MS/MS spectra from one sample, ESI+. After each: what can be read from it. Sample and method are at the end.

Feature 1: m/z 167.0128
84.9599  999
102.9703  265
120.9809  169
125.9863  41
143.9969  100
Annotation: Reads as inorganic or metal-containing ion. Observed at 9.0 min.

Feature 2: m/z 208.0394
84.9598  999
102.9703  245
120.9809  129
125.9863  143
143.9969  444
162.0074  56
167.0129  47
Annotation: Reads as calcium adduct ion (CaC7H10N3O2+). Observed at 9.0 min.

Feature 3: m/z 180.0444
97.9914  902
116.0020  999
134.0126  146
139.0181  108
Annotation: Reads as calcium adduct ion (CaC6H10N3O+). Observed at 9.0 min.

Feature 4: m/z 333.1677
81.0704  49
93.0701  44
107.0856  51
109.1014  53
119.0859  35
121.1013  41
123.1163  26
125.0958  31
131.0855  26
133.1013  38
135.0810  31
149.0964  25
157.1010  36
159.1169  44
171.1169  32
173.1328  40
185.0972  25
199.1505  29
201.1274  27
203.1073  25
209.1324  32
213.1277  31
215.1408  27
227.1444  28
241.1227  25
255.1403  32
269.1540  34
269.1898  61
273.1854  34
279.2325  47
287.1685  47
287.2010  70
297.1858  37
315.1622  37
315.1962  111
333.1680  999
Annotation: Small ions: 173.1328 C13H17+, 171.1169 C13H15+, 159.1169 C12H15+, 157.1010 C12H13+, 149.0964 C10H13O+, 135.0810 C9H11O+, 133.1013 C10H13+, 131.0855 C10H11+, 121.1013 C9H13+, 119.0859 C9H11+, 109.1014 C8H13+, 107.0856 C8H11+, 93.0701 C7H9+, 81.0704 C6H9+. Observed at 9.1 min.

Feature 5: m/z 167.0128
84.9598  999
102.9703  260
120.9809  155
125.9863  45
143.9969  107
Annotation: Reads as inorganic or metal-containing ion. Observed at 9.1 min.

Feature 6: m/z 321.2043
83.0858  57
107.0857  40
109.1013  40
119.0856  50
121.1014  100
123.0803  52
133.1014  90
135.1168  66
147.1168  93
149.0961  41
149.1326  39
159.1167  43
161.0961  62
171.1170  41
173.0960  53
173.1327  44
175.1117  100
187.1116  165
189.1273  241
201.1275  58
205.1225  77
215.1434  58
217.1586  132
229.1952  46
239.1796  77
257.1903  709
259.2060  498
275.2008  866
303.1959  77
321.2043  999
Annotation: Small ions: 147.1168 C11H15+, 135.1168 C10H15+, 133.1014 C10H13+, 123.0803 C8H11O+, 121.1014 C9H13+, 119.0856 C9H11+, 83.0858 C6H11+. Observed at 9.2 min.

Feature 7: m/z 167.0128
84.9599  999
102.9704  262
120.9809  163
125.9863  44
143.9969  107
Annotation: Reads as inorganic or metal-containing ion. Observed at 9.2 min.

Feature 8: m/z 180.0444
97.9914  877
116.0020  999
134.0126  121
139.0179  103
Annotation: Reads as calcium adduct ion (CaC6H10N3O+). Observed at 9.2 min.

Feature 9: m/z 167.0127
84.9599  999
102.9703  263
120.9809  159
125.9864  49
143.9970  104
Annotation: Reads as inorganic or metal-containing ion. Observed at 9.3 min.

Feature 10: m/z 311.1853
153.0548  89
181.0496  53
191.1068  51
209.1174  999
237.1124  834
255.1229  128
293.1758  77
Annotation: Likely formula C17H26O5 ([M+H]+, ion C17H27O5+). Observed at 9.3 min.
Peak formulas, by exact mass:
- 293.1758 C17H25O4+ (H2O lost)
- 255.1229 C13H19O5+ (C4H8 lost)
- 237.1124 C13H17O4+ (C4H10O lost)
- 209.1174 C12H17O3+
- 191.1068 C12H15O2+
- 181.0496 C9H9O4+
- 153.0548 C8H9O3+

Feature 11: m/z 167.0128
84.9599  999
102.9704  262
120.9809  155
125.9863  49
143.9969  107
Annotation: Reads as inorganic or metal-containing ion. Observed at 9.4 min.

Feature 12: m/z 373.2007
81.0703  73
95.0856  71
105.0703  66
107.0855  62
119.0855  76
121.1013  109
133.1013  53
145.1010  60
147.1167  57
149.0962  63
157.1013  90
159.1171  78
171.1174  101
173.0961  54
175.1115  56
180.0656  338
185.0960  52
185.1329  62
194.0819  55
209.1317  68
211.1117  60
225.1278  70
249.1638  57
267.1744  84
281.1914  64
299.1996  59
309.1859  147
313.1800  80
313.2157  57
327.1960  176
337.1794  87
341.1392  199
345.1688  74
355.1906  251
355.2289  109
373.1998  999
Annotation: Best ion formula, uncertain: C22H29O5+. Observed at 9.4 min.
Peak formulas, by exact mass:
- 373.1998 precursor
- 355.1906 C22H27O4+ (H2O lost)
- 345.1688 C20H25O5+ (C2H4 lost)
- 337.1794 C22H25O3+ (2 H2O lost)
- 327.1960 C21H27O3+ (CH2O2 lost)
- 313.1800 C20H25O3+ (C2H4O2 lost)
- 309.1859 C21H25O2+ (CH2O2 + H2O lost)
- 281.1914 C20H25O+ (C2H4O4 lost)
- 267.1744 C19H23O+
- 249.1638 C19H21+
- 225.1278 C16H17O+
- 211.1117 C15H15O+
- 209.1317 C16H17+
- 185.1329 C14H17+
- 185.0960 C13H13O+
- 175.1115 C12H15O+
- 173.0961 C12H13O+
- 171.1174 C13H15+
- 159.1171 C12H15+
- 157.1013 C12H13+
- 149.0962 C10H13O+
- 147.1167 C11H15+
- 145.1010 C11H13+
- 133.1013 C10H13+
- 121.1013 C9H13+
- 119.0855 C9H11+
- 107.0855 C8H11+
- 105.0703 C8H9+
- 95.0856 C7H11+
- 81.0703 C6H9+

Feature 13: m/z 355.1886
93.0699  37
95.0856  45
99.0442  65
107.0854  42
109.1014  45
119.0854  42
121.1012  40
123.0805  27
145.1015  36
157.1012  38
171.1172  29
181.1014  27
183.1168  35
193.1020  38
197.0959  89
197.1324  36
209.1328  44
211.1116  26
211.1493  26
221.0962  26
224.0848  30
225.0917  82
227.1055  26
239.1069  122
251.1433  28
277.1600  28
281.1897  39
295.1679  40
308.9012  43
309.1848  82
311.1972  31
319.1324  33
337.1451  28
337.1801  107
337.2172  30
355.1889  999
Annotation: Composition C20H28NaO4+; not identified further. This ion alone may not settle the call. Observed at 9.5 min.
Peak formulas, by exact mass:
- 355.1889 precursor
- 295.1679 C18H24NaO2+ (C2H4O2 lost)
- 281.1897 C20H25O+ (H3NaO3 lost)
- 277.1600 C20H21O+ (H7NaO3 lost)
- 251.1433 C18H19O+
- 227.1055 C13H16NaO2+
- 211.1493 C16H19+
- 211.1116 C15H15O+
- 209.1328 C16H17+
- 197.1324 C15H17+
- 197.0959 C14H13O+
- 193.1020 C15H13+
- 183.1168 C14H15+
- 181.1014 C14H13+
- 171.1172 C13H15+
- 157.1012 C12H13+
- 145.1015 C11H13+
- 123.0805 C8H11O+
- 121.1012 C9H13+
- 119.0854 C9H11+
- 109.1014 C8H13+
- 107.0854 C8H11+
- 99.0442 C5H7O2+
- 95.0856 C7H11+
- 93.0699 C7H9+

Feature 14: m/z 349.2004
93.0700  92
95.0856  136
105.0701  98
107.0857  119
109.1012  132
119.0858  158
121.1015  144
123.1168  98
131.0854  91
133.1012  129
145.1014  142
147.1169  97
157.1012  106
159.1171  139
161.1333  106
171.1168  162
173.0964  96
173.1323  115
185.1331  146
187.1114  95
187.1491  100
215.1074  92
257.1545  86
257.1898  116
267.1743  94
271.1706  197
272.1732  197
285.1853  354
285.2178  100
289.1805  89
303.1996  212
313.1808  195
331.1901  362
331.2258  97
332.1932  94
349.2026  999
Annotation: Likely formula C20H28O5 ([M+H]+, ion C20H29O5+). Observed at 9.5 min.
Peak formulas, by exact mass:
- 349.2026 precursor
- 331.1901 C20H27O4+ (H2O lost)
- 313.1808 C20H25O3+ (2 H2O lost)
- 289.1805 C18H25O3+ (C2H4O2 lost)
- 285.1853 C19H25O2+ (CH2O2 + H2O lost)
- 271.1706 C18H23O2+ (C2H6O3 lost)
- 267.1743 C19H23O+ (CH6O4 lost)
- 257.1898 C18H25O+ (C2H4O4 lost)
- 257.1545 C17H21O2+ (C3H8O3 lost)
- 215.1074 C14H15O2+
- 187.1491 C14H19+
- 187.1114 C13H15O+
- 185.1331 C14H17+
- 173.1323 C13H17+
- 173.0964 C12H13O+
- 171.1168 C13H15+
- 161.1333 C12H17+
- 159.1171 C12H15+
- 157.1012 C12H13+
- 147.1169 C11H15+
- 145.1014 C11H13+
- 133.1012 C10H13+
- 131.0854 C10H11+
- 123.1168 C9H15+
- 121.1015 C9H13+
- 119.0858 C9H11+
- 109.1012 C8H13+
- 107.0857 C8H11+
- 105.0701 C8H9+
- 95.0856 C7H11+
- 93.0700 C7H9+

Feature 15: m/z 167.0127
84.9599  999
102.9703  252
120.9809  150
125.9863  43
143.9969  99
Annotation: Reads as inorganic or metal-containing ion. Observed at 9.5 min.

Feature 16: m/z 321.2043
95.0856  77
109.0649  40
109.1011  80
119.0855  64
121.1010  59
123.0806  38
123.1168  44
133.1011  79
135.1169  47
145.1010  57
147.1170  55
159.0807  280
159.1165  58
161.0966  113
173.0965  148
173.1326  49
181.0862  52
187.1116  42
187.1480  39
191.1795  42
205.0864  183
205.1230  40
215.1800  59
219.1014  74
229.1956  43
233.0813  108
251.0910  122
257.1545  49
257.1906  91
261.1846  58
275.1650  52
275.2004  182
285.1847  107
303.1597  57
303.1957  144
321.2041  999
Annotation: Best ion formula, uncertain: C17H30NaO4+. This ion alone may not settle the call. Observed at 9.5 min.
Peak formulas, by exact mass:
- 321.2041 precursor
- 261.1846 C17H25O2+ (H5NaO2 lost)
- 229.1956 C17H25+ (H5NaO4 lost)
- 215.1800 C16H23+
- 191.1795 C14H23+
- 187.1480 C14H19+
- 181.0862 C10H13O3+
- 173.1326 C13H17+
- 173.0965 C12H13O+
- 161.0966 C11H13O+
- 159.1165 C12H15+
- 159.0807 C11H11O+
- 147.1170 C11H15+
- 145.1010 C11H13+
- 135.1169 C10H15+
- 133.1011 C10H13+
- 123.1168 C9H15+
- 123.0806 C8H11O+
- 121.1010 C9H13+
- 119.0855 C9H11+
- 109.1011 C8H13+
- 109.0649 C7H9O+
- 95.0856 C7H11+

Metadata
Source given for the study: environmental samples
Mass spectrometer: Q Exactive
Sample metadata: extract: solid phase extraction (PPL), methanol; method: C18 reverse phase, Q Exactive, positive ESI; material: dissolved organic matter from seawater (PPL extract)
Title: Lab ETNP 2017 and 2018
